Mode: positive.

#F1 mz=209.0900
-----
* 97.065 100.00 "C6H9O+"
* 209.092 59.47 "precursor"
* 139.050 12.73 "C6H7N2O2+"
* 71.050 11.84 "C4H7O+"
-----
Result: Ion C10H13N2O3+, likely [M+H]+ of C10H12N2O3; structure open. Estimated probability 0.87. Retention time: 0.4 min.

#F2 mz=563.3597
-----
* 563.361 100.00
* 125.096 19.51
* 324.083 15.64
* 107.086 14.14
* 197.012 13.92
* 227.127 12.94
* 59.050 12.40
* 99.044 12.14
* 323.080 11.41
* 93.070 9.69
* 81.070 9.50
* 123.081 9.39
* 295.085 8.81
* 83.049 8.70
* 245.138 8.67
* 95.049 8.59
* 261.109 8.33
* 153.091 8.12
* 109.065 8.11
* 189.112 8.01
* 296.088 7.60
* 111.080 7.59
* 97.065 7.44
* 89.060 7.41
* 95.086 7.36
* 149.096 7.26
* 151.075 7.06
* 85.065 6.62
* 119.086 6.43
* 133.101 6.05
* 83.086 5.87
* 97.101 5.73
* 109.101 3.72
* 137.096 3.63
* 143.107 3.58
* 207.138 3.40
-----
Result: Low-mass fragments fit 133.101 C10H13+, 119.086 C9H11+, 109.101 C8H13+, 107.086 C8H11+, 97.101 C7H13+, 95.086 C7H11+, 93.070 C7H9+, 89.060 C4H9O2+, 83.086 C6H11+, 81.070 C6H9+, 59.050 C3H7O+. Formula: undetermined. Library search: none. Retention time: 3.0 min.

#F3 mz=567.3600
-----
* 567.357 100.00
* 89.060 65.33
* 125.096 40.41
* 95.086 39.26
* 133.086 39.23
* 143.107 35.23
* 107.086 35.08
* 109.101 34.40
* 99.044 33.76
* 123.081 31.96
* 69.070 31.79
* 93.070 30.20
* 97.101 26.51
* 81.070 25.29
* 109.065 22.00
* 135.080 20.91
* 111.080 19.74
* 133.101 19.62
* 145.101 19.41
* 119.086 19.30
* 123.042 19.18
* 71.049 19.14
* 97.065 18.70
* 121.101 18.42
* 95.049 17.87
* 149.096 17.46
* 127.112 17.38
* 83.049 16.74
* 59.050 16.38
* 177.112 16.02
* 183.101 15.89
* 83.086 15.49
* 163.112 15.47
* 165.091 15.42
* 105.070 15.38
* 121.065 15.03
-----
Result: Low-mass fragments fit 145.101 C11H13+, 133.101 C10H13+, 119.086 C9H11+, 109.101 C8H13+, 107.086 C8H11+, 105.070 C8H9+, 97.101 C7H13+, 95.086 C7H11+, 93.070 C7H9+, 89.060 C4H9O2+, 83.086 C6H11+, 81.070 C6H9+, 69.070 C5H9+, 59.050 C3H7O+. Formula: undetermined. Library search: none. Retention time: 3.6 min.

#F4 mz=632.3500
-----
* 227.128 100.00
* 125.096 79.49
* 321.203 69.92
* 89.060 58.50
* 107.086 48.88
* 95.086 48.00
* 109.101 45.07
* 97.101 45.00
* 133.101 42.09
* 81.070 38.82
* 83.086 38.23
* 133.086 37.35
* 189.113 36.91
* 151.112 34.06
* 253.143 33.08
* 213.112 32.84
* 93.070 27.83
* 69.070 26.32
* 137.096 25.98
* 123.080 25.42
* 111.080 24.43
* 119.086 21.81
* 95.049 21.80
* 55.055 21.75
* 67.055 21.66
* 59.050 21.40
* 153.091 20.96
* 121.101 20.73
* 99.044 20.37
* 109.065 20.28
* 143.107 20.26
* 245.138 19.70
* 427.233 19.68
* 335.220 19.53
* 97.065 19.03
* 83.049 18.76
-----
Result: Low-mass fragments fit 133.101 C10H13+, 119.086 C9H11+, 109.101 C8H13+, 107.086 C8H11+, 97.101 C7H13+, 95.086 C7H11+, 93.070 C7H9+, 89.060 C4H9O2+, 83.086 C6H11+, 81.070 C6H9+, 69.070 C5H9+, 67.055 C5H7+, 59.050 C3H7O+, 55.055 C4H7+. Formula: undetermined. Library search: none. Retention time: 3.7 min.

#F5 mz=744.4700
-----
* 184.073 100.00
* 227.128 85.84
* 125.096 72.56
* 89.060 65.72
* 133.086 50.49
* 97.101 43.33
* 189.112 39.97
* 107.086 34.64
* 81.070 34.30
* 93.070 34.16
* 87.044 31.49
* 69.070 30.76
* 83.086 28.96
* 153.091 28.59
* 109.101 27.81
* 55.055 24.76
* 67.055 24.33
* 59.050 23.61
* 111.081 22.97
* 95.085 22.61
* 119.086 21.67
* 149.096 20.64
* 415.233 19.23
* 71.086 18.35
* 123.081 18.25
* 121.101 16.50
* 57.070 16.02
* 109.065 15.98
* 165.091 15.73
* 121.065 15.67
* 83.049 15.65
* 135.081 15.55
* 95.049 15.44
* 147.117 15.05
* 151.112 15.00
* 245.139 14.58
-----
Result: Low-mass fragments fit 147.117 C11H15+, 119.086 C9H11+, 109.101 C8H13+, 107.086 C8H11+, 97.101 C7H13+, 95.085 C7H11+, 93.070 C7H9+, 89.060 C4H9O2+, 87.044 C4H7O2+, 83.086 C6H11+, 81.070 C6H9+, 71.086 C5H11+, 69.070 C5H9+, 67.055 C5H7+, 59.050 C3H7O+, 57.070 C4H9+, 55.055 C4H7+. Tentative formulas, best first: C42H66NO10+ (score 0.09, explains 100%). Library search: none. Retention time: 4.1 min.

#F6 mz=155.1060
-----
* 113.964 100.00
* 97.065 76.90 "C6H9O+"
* 155.107 74.51 "precursor"
* 99.044 65.82 "C5H7O2+"
* 95.049 47.63 "C6H7O+"
* 95.086 46.39 "C7H11+"
* 72.937 41.50
* 131.974 37.33
* 71.049 29.27 "C4H7O+"
* 109.101 27.64 "C8H13+"
* 109.065 26.68 "C7H9O+"
* 137.096 24.63 "C9H13O+"
* 67.055 22.91 "C5H7+"
* 93.070 22.51 "C7H9+"
* 81.070 20.63 "C6H9+"
* 85.065 15.43 "C5H9O+"
* 90.948 13.07
* 56.965 11.61
* 113.096 10.92 "C7H13O+"
* 96.052 10.41
* 111.080 8.71 "C7H11O+"
* 137.060 8.59
* 79.054 8.36 "C6H7+"
* 98.068 7.79
* 69.070 7.70 "C5H9+"
* 127.075 6.99 "C7H11O2+"
* 96.044 6.50
* 119.086 6.14 "C9H11+"
* 55.055 5.85 "C4H7+"
* 127.039 5.68
* 114.055 5.62
* 111.044 5.48 "C6H7O2+"
* 107.085 5.38 "C8H11+"
* 113.060 4.92 "C6H9O2+"
* 96.089 4.71
* 84.960 4.23
-----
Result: Ion C9H15O2+, likely [M+H]+ of C9H14O2; structure open. Estimated probability 0.85. Retention time: 1.5 min.

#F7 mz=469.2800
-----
* 469.280 100.00 "precursor"
* 99.044 52.05 "C5H7O2+"
* 125.096 40.36 "C8H13O+"
* 127.075 33.52 "C7H11O2+"
* 409.257 32.89 "C23H37O6+"
* 295.190 31.79 "C17H27O4+"
* 109.065 31.47 "C7H9O+"
* 95.086 30.20 "C7H11+"
* 183.102 30.15 "C10H15O3+"
* 107.086 29.98 "C8H11+"
* 123.080 26.37 "C8H11O+"
* 81.070 25.59 "C6H9+"
* 93.070 24.90 "C7H9+"
* 149.096 24.37 "C10H13O+"
* 165.091 24.11 "C10H13O2+"
* 167.107 23.47 "C10H15O2+"
* 109.101 23.06 "C8H13+"
* 121.101 22.89
* 153.091 21.29 "C9H13O2+"
* 85.065 19.10 "C5H9O+"
* 133.101 19.06 "C10H13+"
* 97.065 18.51 "C6H9O+"
* 137.096 17.97 "C9H13O+"
* 417.266 17.82
* 119.086 17.40 "C9H11+"
* 140.068 17.35
* 95.049 17.24 "C6H7O+"
* 145.101 16.81 "C11H13+"
* 135.080 16.19 "C9H11O+"
* 143.107 15.50 "C8H15O2+"
* 211.132 15.25 "C12H19O3+"
* 125.060 14.78 "C7H9O2+"
* 151.112 14.70 "C10H15O+"
* 209.117 14.43 "C12H17O3+"
* 101.060 14.21 "C5H9O2+"
* 139.075 14.04 "C8H11O2+"
-----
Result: Best ion formula, uncertain: C25H41O8+. Estimated probability 0.86. Retention time: 3.1 min.

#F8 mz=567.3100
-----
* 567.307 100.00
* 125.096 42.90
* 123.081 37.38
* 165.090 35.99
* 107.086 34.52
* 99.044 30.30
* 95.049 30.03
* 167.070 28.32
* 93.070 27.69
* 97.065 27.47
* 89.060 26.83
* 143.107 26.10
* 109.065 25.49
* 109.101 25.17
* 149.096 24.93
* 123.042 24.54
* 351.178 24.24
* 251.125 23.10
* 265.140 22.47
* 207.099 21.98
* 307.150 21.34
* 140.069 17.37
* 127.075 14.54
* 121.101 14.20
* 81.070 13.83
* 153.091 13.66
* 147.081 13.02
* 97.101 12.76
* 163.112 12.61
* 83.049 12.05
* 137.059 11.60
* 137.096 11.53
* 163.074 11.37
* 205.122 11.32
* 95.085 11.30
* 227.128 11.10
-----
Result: Low-mass fragments fit 109.101 C8H13+, 107.086 C8H11+, 97.101 C7H13+, 95.085 C7H11+, 93.070 C7H9+, 89.060 C4H9O2+, 81.070 C6H9+. Formula: undetermined. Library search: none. Retention time: 2.8 min.

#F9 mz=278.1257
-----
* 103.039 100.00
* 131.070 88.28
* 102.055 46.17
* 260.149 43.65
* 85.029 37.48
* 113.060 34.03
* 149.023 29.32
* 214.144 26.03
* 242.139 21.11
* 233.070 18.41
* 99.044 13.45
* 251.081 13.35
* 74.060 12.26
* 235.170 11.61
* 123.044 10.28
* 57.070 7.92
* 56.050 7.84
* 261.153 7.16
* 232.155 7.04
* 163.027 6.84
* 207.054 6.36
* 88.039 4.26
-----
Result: Low-mass fragments fit 103.039 C4H7O3+, 102.055 C4H8NO2+, 85.029 C4H5O2+, 74.060 C3H8NO+, 57.070 C4H9+, 56.050 C3H6N+. Formula: undetermined. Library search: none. Retention time: 0.5 min.

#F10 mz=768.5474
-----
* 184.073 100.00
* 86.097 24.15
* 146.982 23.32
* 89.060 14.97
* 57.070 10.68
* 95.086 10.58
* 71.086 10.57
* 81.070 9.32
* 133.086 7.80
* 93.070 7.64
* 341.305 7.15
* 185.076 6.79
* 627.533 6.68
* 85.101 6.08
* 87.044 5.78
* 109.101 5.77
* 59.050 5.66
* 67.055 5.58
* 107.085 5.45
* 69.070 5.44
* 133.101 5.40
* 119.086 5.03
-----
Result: Low-mass fragments fit 133.101 C10H13+, 119.086 C9H11+, 109.101 C8H13+, 107.085 C8H11+, 95.086 C7H11+, 93.070 C7H9+, 89.060 C4H9O2+, 87.044 C4H7O2+, 86.097 C5H12N+, 85.101 C6H13+, 81.070 C6H9+, 71.086 C5H11+, 69.070 C5H9+, 67.055 C5H7+, 59.050 C3H7O+, 57.070 C4H9+. Formula: undetermined. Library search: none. Retention time: 5.2 min.

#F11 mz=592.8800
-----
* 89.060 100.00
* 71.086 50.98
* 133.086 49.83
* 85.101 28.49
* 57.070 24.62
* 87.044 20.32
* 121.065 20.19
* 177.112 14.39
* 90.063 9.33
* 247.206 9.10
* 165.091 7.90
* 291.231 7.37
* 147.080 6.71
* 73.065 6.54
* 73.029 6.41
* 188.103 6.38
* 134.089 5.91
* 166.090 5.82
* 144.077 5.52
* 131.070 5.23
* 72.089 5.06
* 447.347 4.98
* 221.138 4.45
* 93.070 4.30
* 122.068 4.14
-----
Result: Low-mass fragments fit 89.060 C4H9O2+, 87.044 C4H7O2+, 85.101 C6H13+, 73.029 C3H5O2+, 71.086 C5H11+, 57.070 C4H9+. Formula: undetermined. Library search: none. Retention time: 4.3 min.

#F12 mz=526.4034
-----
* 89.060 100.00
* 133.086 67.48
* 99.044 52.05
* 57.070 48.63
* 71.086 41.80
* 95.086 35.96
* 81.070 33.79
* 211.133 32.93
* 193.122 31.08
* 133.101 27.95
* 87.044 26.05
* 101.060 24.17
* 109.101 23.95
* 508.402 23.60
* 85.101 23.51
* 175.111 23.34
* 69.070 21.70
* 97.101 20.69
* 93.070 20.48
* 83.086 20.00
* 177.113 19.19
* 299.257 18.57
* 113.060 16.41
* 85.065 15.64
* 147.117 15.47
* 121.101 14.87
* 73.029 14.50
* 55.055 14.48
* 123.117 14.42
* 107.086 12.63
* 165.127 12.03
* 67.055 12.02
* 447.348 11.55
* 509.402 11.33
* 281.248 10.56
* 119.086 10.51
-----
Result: Low-mass fragments fit 147.117 C11H15+, 133.101 C10H13+, 123.117 C9H15+, 119.086 C9H11+, 109.101 C8H13+, 107.086 C8H11+, 97.101 C7H13+, 95.086 C7H11+, 93.070 C7H9+, 89.060 C4H9O2+, 87.044 C4H7O2+, 85.101 C6H13+, 83.086 C6H11+, 81.070 C6H9+, 73.029 C3H5O2+, 71.086 C5H11+, 69.070 C5H9+, 67.055 C5H7+, 57.070 C4H9+, 55.055 C4H7+. Formula: undetermined. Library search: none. Retention time: 5.2 min.

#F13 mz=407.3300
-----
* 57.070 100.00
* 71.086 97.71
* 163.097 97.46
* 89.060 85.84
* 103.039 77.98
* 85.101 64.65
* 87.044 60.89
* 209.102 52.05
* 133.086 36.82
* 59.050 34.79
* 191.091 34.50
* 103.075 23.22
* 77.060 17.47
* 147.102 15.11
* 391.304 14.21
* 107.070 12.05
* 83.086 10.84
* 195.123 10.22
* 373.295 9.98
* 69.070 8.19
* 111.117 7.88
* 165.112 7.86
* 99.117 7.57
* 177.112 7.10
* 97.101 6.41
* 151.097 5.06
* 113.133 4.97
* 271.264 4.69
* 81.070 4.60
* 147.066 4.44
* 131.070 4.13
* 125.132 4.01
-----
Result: Low-mass fragments fit 111.117 C8H15+, 107.070 C4H11O3+, 103.039 C4H7O3+, 99.117 C7H15+, 97.101 C7H13+, 89.060 C4H9O2+, 87.044 C4H7O2+, 85.101 C6H13+, 83.086 C6H11+, 77.060 C3H9O2+, 71.086 C5H11+, 69.070 C5H9+, 59.050 C3H7O+, 57.070 C4H9+. Formula: undetermined. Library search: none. Retention time: 4.7 min.

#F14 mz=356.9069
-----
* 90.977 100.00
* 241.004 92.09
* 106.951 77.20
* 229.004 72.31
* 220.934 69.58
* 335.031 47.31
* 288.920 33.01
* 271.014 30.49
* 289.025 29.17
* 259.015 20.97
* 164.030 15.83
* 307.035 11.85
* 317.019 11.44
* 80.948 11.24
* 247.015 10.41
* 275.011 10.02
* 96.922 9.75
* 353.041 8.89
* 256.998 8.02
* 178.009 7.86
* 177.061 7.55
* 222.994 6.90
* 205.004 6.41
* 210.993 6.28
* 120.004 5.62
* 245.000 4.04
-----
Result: Likely inorganic or metal-containing ion. This scan alone may not settle the call. Estimated probability 0.55. Retention time: 0.2 min.

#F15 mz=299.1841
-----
* 107.049 100.00 "C7H7O+"
* 265.143 97.95 "C15H21O4+"
* 99.044 67.14 "C5H7O2+"
* 247.133 43.87 "C15H19O3+"
* 183.102 42.75 "C10H15O3+"
* 109.065 36.99 "C7H9O+"
* 123.080 36.74 "C8H11O+"
* 95.049 34.06 "C6H7O+"
* 135.080 33.47 "C9H11O+"
* 71.049 33.30 "C4H7O+"
* 111.081 32.62 "C7H11O+"
* 263.164 32.47 "C16H23O3+"
* 195.102 31.18 "C11H15O3+"
* 107.085 30.59 "C8H11+"
* 207.101 29.61
* 97.065 29.47 "C6H9O+"
* 95.086 28.81 "C7H11+"
* 223.133 27.86 "C13H19O3+"
* 283.154 27.64 "C15H23O5+"
* 127.112 27.27 "C8H15O+"
* 165.091 26.90 "C10H13O2+"
* 125.060 26.64 "C7H9O2+"
* 125.096 26.64 "C8H13O+"
* 155.107 26.29 "C9H15O2+"
* 187.112 25.93 "C13H15O+"
* 93.070 25.81 "C7H9+"
* 139.076 25.37 "C8H11O2+"
* 153.091 24.88 "C9H13O2+"
* 81.070 24.40 "C6H9+"
* 101.060 23.29 "C5H9O2+"
* 175.112 21.89
* 263.128 21.77
* 133.101 21.58 "C10H13+"
* 205.123 21.36 "C13H17O2+"
* 149.096 20.75 "C10H13O+"
* 83.049 20.46 "C5H7O+"
-----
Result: Best ion formula, uncertain: C16H27O5+. This scan alone may not settle the call. Estimated probability 0.59. Retention time: 2.2 min.
Ranked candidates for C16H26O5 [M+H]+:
- 11% COC1C(=O)CCC(C)(O)C1(O)C1(C)OC1CC=C(C)C
- 89% none of these

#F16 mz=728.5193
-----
* 146.982 100.00 "C2H5NaO4P+"
* 86.097 41.09 "C5H12N+"
* 545.453 13.09
* 57.070 12.63 "C4H9+"
* 71.086 10.96 "C5H11+"
* 95.086 9.47 "C7H11+"
* 85.101 7.29 "C6H13+"
* 81.070 7.23 "C6H9+"
* 669.446 7.03 "C35H67NaO8P+"
* 523.472 6.97
* 109.101 6.46 "C8H13+"
* 728.521 4.90 "precursor"
* 546.457 4.22
* 59.050 4.02 "C3H7O+"
-----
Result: Ion C38H76NNaO8P+, likely [M+Na]+ of C38H76NO8P; structure open. Class: Glycerophospholipids. Estimated probability 0.91. Retention time: 5.1 min.

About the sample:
Source: Homo sapiens
Acquired on: Q Exactive
Sample: material: oral cavity swab; time: day 7; method: C18 reverse phase, positive ESI, Q Exactive; extract: ethanol-water (9:1)
